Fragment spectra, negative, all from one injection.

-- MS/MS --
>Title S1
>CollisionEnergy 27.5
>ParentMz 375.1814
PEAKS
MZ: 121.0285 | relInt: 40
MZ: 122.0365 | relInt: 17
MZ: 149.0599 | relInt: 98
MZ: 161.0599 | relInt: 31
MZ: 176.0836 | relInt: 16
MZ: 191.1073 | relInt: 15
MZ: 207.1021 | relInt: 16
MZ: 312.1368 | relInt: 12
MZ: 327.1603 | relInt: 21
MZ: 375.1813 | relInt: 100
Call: Tentative composition C21H27O6-.

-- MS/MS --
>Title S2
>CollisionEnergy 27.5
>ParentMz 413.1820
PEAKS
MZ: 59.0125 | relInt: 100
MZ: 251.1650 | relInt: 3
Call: Formula candidates: C21H25N4O5-, score 0.13. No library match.

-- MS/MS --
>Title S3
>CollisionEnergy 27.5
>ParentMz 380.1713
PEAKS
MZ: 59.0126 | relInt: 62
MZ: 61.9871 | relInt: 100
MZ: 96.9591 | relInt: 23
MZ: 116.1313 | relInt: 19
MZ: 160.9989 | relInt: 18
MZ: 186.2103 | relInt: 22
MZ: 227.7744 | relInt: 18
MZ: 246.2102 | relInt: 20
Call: Tentative composition C19H26NO7-.

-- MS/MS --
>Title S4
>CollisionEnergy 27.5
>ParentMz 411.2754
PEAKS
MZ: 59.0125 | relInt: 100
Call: C23H39O6-; most likely C23H40O6 as [M-H]-. No structure assigned.

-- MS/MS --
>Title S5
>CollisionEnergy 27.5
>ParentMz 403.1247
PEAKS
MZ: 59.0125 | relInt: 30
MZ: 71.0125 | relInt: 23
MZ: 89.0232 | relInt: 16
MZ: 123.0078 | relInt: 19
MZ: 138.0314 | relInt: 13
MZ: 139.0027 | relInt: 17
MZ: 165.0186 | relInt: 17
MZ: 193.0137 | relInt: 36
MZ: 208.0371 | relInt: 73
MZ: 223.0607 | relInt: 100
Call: Precursor loses C6H12O6 to 223.0607. By mass alone: 138.0314 C5H4N3O2-. No formula scored well. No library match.

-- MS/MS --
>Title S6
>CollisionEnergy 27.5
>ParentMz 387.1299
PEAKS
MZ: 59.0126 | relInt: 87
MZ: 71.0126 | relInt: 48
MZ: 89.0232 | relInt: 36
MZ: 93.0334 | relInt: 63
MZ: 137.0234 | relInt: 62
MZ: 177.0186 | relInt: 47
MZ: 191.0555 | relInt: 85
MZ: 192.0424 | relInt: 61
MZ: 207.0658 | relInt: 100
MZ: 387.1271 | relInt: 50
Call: Precursor loses C6H12O6 to 207.0658. No formula scored well. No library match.

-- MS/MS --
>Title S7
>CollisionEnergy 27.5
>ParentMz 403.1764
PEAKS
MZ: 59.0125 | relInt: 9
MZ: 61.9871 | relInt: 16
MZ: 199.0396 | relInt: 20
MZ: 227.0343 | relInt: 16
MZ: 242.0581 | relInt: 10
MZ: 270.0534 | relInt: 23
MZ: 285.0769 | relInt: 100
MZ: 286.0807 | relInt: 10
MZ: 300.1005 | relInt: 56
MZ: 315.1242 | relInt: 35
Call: Formula candidates: C22H27O7-, score 0.88. If C22H27O7-: peaks explained: 315.1242 C18H19O5-, 285.0769 C16H13O5-, 227.0343 C13H7O4-, 199.0396 C12H7O3-. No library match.

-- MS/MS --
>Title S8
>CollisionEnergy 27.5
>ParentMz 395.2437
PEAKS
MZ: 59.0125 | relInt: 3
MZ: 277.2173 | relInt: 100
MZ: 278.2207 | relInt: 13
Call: Tentative composition C22H35O6-.
Assigned peaks: 277.2173 = C18H29O2-

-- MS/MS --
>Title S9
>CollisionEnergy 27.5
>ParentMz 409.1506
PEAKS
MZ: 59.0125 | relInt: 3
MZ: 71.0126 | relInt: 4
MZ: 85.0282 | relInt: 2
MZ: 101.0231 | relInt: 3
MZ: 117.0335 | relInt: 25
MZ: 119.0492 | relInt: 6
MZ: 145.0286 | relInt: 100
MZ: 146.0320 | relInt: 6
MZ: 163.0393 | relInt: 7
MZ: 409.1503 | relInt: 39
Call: No formula scored well. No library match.

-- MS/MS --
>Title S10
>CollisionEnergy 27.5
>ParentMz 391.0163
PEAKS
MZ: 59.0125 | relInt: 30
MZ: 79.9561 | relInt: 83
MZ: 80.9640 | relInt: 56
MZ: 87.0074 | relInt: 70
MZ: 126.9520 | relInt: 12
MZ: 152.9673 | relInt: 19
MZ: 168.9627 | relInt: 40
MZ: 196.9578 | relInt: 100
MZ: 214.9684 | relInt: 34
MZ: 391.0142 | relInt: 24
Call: Likely inorganic or metal-containing ion.

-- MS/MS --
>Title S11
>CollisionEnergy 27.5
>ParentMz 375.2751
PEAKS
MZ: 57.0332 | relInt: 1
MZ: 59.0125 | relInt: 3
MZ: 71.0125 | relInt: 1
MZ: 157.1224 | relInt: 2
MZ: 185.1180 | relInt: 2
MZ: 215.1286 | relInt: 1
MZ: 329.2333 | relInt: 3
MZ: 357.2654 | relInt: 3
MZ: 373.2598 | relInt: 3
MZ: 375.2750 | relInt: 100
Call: Precursor loses H2O to 357.2654, C2H6O to 329.2333. No formula scored well. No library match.

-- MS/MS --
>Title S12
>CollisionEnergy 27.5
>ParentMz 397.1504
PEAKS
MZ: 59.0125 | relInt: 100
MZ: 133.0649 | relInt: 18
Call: Tentative composition C19H25O9-.

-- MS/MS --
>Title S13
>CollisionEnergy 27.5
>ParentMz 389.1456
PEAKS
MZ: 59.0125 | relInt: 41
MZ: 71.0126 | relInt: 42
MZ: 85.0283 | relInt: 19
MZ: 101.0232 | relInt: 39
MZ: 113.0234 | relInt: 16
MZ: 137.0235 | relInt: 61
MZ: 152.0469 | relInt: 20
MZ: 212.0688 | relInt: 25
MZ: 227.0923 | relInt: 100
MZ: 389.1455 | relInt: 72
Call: Precursor loses C6H10O5 to 227.0923. By mass alone: 152.0469 C6H6N3O2-. No formula scored well. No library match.

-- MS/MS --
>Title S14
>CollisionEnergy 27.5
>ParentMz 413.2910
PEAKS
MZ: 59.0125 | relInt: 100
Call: C23H41O6-; most likely C23H42O6 as [M-H]-. No structure assigned.

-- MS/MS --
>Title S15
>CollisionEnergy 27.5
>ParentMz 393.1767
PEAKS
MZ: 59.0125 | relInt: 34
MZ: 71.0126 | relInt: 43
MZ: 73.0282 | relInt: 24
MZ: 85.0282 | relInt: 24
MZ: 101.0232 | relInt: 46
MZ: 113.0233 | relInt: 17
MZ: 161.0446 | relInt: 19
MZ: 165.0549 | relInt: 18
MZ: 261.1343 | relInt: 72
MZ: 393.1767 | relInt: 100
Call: Precursor loses C5H8O4 to 261.1343. No formula scored well. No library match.

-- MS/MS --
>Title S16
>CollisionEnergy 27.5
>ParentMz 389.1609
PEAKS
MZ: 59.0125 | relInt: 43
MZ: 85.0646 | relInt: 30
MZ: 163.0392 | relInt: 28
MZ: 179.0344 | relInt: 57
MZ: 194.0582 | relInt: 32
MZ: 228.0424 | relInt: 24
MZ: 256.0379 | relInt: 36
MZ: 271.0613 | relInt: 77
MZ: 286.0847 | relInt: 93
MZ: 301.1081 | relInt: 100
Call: Tentative composition C21H25O7-.
Assigned peaks: 163.0392 = C9H7O3-; 179.0344 = C9H7O4-; 194.0582 = C10H10O4-•; 228.0424 = C13H8O4-•; 256.0379 = C14H8O5-•; 271.0613 = C15H11O5-; 286.0847 = C16H14O5-•; 301.1081 = C17H17O5- (C4H8O2 lost)

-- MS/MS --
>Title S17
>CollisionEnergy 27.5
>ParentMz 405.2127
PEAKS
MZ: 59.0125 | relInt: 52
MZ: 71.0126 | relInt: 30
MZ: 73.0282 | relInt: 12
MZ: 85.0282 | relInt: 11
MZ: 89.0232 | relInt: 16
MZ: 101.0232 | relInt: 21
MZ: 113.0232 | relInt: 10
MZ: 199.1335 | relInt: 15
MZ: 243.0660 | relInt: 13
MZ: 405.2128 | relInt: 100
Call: No formula scored well. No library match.

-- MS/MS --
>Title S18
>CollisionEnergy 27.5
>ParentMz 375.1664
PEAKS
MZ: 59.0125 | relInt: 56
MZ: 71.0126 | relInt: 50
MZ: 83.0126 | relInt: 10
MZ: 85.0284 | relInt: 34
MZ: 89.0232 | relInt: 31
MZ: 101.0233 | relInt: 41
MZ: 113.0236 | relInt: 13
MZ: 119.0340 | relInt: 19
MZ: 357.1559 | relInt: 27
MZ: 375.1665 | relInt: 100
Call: Precursor loses H2O to 357.1559. Formula candidates: C18H23N4O5-, score 0.58. Top candidate: [M-H]- of C18H24N4O5. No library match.

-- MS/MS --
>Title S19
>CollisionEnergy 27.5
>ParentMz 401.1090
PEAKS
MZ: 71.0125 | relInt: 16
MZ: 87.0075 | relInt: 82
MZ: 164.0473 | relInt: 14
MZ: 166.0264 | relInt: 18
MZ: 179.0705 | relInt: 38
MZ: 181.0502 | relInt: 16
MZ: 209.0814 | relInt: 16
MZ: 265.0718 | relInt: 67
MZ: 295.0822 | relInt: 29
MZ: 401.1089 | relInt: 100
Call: Ion formula C17H21O11-; adduct and structure open.
Assigned peaks: 164.0473 = C9H8O3-•; 166.0264 = C8H6O4-•; 179.0705 = C10H11O3-; 181.0502 = C9H9O4-; 209.0814 = C11H13O4-; 265.0718 = C13H13O6-; 295.0822 = C14H15O7-; 401.1089 = C17H21O11- (precursor)

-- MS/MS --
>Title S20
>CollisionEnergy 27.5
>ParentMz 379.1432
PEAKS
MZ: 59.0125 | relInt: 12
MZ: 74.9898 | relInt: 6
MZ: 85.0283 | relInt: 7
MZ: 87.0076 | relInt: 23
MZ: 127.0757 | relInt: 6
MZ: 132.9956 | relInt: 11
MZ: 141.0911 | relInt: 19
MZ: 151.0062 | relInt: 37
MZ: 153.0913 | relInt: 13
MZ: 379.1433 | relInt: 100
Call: Formula candidates: C17H23N4O4S-, score 0.10. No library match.

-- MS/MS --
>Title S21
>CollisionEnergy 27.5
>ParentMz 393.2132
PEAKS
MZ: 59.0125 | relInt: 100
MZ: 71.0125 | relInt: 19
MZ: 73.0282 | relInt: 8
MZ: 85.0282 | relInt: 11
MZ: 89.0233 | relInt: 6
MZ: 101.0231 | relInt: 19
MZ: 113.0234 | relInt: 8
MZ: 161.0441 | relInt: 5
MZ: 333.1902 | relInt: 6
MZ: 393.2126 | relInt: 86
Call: Formula candidates: C19H29N4O5-, score 0.47. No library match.

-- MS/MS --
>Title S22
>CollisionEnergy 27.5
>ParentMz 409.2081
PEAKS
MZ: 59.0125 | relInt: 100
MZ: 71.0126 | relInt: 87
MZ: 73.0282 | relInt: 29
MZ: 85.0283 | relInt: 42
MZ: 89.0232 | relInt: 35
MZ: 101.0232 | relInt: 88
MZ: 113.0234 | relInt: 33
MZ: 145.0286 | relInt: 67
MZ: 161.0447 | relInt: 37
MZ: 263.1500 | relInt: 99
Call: Precursor loses C6H10O4 to 263.1500. No formula scored well. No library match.

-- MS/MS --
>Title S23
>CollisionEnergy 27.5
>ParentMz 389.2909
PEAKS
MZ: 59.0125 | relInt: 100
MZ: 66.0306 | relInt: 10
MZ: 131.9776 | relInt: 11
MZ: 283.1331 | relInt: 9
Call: Tentative composition C21H41O6-.

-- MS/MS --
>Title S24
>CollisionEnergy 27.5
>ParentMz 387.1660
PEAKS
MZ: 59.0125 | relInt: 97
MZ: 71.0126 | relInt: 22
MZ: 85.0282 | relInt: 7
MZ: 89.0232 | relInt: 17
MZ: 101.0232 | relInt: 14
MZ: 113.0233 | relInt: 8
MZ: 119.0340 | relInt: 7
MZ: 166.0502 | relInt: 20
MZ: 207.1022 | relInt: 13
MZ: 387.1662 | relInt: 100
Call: Tentative composition C18H27O9-. This spectrum alone may not be enough to confirm it.

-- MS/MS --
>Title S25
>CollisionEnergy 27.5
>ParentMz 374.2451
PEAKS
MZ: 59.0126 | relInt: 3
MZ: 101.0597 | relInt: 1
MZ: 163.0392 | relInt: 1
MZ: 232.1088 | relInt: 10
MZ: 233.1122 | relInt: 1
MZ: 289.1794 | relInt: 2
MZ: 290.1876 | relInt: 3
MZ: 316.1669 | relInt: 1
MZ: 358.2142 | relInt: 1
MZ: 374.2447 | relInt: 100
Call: C21H32N3O3-; most likely C21H33N3O3 as [M-H]-. No structure assigned. Likely class: Benzene and substituted derivatives.
Assigned peaks: 232.1088 = C12H14N3O2-; 289.1794 = C16H23N3O2-•; 290.1876 = C16H24N3O2- (C5H8O lost); 316.1669 = C17H22N3O3- (C4H10 lost); 358.2142 = C20H28N3O3- (CH4 lost); 374.2447 = C21H32N3O3- (precursor)
Ranked candidates for C21H33N3O3 [M-H]-: CC(C)(C)C(=O)Nc1cc(NC(=O)C(C)(C)C)cc(NC(=O)C(C)(C)C)c1 (0.47); CC(C)(C)C(=O)Nc1ccc(NC(=O)C(C)(C)C)c(NC(=O)C(C)(C)C)c1 (0.04); N-[3,5-bis(2-methylbutanoylamino)phenyl]-2-methylbutanamide, CCC(C)C(=O)Nc1cc(NC(=O)C(C)CC)cc(NC(=O)C(C)CC)c1 (0.04); not listed (0.45)

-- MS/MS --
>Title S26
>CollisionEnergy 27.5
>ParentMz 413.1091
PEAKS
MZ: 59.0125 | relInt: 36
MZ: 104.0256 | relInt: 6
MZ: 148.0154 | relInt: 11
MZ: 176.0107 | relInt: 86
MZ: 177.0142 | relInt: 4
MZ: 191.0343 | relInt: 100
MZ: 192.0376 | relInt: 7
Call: Formula candidates: C20H18FN4O3S-, score 0.83. Top candidate: [M-H]- of C20H19FN4O3S. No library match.

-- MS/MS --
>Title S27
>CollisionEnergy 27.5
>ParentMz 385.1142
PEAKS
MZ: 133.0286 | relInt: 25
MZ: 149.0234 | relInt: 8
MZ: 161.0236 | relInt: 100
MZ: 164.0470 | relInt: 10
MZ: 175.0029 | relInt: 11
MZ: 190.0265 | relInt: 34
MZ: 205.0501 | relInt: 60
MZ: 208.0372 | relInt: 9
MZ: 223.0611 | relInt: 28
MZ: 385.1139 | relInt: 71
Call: Tentative composition C17H21O10-. This spectrum alone may not be enough to confirm it.
Assigned peaks: 161.0236 = C9H5O3-; 190.0265 = C10H6O4-•; 205.0501 = C11H9O4-; 223.0611 = C11H11O5-; 385.1139 = C17H21O10- (precursor)

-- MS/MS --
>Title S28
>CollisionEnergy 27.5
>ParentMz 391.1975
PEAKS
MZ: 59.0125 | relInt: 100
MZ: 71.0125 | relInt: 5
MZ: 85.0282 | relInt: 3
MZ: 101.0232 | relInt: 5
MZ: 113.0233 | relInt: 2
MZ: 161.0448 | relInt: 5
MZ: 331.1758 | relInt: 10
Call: Tentative composition C18H31O9-. This spectrum alone may not be enough to confirm it.

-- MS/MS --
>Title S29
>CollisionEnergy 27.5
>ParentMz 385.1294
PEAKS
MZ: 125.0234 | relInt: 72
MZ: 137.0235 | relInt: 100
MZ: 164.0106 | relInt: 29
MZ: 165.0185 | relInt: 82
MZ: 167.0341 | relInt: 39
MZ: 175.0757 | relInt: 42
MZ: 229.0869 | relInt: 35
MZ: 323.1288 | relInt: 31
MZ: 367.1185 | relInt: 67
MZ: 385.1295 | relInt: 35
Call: Precursor loses H2O to 367.1185. No formula scored well. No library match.

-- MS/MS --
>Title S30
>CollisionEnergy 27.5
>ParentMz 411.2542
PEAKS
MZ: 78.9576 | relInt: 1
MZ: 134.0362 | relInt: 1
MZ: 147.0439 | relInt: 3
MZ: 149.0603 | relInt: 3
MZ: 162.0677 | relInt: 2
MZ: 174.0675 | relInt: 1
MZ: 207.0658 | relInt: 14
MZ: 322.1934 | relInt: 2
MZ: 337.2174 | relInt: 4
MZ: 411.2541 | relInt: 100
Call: Tentative composition C26H35O4-.
Assigned peaks: 149.0603 = C9H9O2-; 207.0658 = C11H11O4-; 322.1934 = C22H26O2-•; 337.2174 = C23H29O2- (C3H6O2 lost); 411.2541 = C26H35O4- (precursor)

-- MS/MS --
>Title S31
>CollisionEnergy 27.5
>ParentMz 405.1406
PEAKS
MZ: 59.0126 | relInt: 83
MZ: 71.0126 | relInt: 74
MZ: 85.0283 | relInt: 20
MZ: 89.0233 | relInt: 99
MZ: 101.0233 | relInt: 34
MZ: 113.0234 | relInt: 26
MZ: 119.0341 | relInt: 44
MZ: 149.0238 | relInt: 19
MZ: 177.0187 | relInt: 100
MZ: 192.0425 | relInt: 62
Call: Formula candidates: C18H21N4O7-, score 0.15. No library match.

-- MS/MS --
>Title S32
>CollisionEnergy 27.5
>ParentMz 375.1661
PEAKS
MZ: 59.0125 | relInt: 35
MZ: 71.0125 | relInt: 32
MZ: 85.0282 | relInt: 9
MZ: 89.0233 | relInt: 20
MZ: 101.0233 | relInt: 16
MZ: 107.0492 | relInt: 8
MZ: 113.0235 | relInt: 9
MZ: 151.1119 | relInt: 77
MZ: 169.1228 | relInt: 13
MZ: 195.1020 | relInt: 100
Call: Precursor loses C6H12O6 to 195.1020. No formula scored well. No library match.

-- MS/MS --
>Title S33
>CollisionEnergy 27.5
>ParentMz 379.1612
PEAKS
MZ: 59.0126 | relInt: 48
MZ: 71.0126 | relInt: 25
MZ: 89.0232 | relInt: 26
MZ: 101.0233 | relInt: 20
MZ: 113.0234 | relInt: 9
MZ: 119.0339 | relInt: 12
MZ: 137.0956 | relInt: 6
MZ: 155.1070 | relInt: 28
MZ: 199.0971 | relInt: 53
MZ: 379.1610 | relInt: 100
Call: Formula candidates: C17H23N4O6-, score 0.18. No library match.

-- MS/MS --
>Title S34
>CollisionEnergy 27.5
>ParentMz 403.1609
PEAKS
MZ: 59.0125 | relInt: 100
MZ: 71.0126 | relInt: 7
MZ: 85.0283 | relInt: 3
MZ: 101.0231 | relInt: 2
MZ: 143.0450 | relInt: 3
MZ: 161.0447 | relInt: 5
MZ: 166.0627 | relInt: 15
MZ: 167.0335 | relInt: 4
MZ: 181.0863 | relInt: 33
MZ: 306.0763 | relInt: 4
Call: Formula candidates: C20H24FN4O2S-, score 0.88. Top candidate: [M-H]- of C20H25FN4O2S. If C20H24FN4O2S-: main product ions: 306.0763 C19H13FNS-, 166.0627 C7H8N3O2-, 161.0447 C7H10FOS-. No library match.

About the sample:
Source given for the study: Cinnamomum camphora
MS platform: Q Exactive
Study: Reference metabolome of Cinnamomum camphora, several tissues, redundant spectra removed
